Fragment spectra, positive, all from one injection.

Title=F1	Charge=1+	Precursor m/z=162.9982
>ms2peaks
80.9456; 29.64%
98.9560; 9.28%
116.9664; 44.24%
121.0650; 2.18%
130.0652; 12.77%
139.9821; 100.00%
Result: Reads as inorganic or metal-containing ion. Observed at 1.6 min.

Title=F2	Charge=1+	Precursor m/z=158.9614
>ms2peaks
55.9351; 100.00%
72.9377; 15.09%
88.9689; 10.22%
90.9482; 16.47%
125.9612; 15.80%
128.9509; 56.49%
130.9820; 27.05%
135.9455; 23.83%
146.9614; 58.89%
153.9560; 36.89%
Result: Reads as inorganic or metal-containing ion. Observed at 1.6 min.

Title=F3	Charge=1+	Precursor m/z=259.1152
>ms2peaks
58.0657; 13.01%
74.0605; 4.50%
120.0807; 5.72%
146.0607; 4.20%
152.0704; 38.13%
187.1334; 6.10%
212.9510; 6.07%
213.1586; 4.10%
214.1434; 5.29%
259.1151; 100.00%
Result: Small ions: 120.0807 C8H10N+, 74.0605 C3H8NO+, 58.0657 C3H8N+. No formula scored well. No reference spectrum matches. Observed at 1.6 min.

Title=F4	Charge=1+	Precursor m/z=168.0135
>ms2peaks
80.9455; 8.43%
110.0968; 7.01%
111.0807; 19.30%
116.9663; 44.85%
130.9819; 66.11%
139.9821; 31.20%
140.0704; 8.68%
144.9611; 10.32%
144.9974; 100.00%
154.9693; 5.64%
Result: Reads as inorganic or metal-containing ion. Observed at 1.6 min.

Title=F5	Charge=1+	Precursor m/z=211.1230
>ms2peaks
70.0658; 21.42% <C4H8N+ (C10H7N lost)>
86.0970; 26.07%
98.0604; 7.78%
106.0654; 9.98% <C7H8N+ (C7H7N lost)>
169.0885; 13.09% <C12H11N+•>
182.0959; 5.29% <C13H12N+ (CH3N lost)>
183.1041; 7.84% <C13H13N+•>
184.1121; 24.04% <C13H14N+ (HCN lost)>
196.0996; 22.64% <C13H12N2+•>
211.1230; 100.00% <C14H15N2+ (precursor)>
Result: C14H15N2+; most likely C14H14N2 as [M+H]+. No structure assigned. Observed at 1.6 min.
Structure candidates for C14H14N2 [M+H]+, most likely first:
  10% CN(c1ccccc1)c1ccc(C=N)cc1 (in silico)
  90% none of these

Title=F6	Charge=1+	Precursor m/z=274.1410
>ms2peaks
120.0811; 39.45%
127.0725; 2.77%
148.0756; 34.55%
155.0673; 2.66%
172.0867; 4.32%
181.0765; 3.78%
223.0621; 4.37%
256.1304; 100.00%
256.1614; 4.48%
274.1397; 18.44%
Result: Neutral losses: H2O to 256.1304. Small ions: 148.0756 C9H10NO+, 120.0811 C8H10N+. Commonly read as 120.0811 (phenylalanine immonium), though other structures fit. No formula scored well. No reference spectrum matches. Observed at 1.5 min.

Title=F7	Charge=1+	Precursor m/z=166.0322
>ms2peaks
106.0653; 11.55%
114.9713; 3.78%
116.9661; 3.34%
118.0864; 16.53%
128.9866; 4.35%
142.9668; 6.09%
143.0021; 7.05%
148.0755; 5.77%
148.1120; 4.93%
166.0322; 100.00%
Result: Small ions: 106.0653 C7H8N+. No formula scored well. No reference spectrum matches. Observed at 1.6 min.

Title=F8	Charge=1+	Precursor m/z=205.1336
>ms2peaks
57.0705; 3.80% <C4H9+ (C8H8N2O lost)>
84.0811; 5.18% <C5H10N+ (C7H7NO lost)>
86.0970; 14.15% <C5H12N+ (C7H5NO lost)>
94.0655; 5.02% <C6H8N+ (C6H9NO lost)>
112.0761; 2.67% <C6H10NO+ (C6H7N lost)>
120.0445; 15.94% <C7H6NO+ (C5H11N lost)>
120.0808; 2.96% <C8H10N+ (C4H7NO lost)>
149.0231; 9.77%
181.9892; 5.66%
205.1335; 100.00% <C12H17N2O+ (precursor)>
Result: C12H17N2O+; most likely C12H16N2O as [M+H]+. No structure assigned. Observed at 1.6 min.

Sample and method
Acquired on: Q Exactive HF
Preparation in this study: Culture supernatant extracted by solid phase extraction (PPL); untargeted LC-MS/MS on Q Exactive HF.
This injection: extract: solid phase extraction (PPL); material: culture supernatant
Study: Iron Oxidizing Bacteria Exo-Metabolomics
